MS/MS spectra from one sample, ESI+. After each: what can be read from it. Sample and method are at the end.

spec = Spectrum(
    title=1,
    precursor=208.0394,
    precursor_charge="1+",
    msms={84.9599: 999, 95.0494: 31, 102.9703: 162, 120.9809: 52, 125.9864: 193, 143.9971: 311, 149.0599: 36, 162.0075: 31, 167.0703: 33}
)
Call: Likely inorganic or metal-containing ion. Estimated probability 0.80. Elutes at 5.6 min.

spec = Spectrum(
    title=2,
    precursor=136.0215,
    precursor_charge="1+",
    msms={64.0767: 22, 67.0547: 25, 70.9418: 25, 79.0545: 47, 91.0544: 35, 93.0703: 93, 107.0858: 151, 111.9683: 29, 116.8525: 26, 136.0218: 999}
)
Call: Tentative composition C7H6NS+. This scan alone may not settle the call. Elutes at 5.7 min.

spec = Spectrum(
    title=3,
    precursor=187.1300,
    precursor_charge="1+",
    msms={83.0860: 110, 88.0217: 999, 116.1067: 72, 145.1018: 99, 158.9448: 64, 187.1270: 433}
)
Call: No annotation. Elutes at 5.7 min.

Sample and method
Sample origin: Rattus norvegicus
MS platform: Q Exactive
Study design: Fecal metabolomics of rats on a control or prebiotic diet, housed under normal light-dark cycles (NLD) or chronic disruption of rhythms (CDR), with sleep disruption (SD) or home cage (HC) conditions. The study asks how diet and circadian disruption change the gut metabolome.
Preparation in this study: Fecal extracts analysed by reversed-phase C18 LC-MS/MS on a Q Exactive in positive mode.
Setting: chronic disruption of rhythms
Material: feces
Treatment: control diet
Project: ONR Primary - Rat - fecal
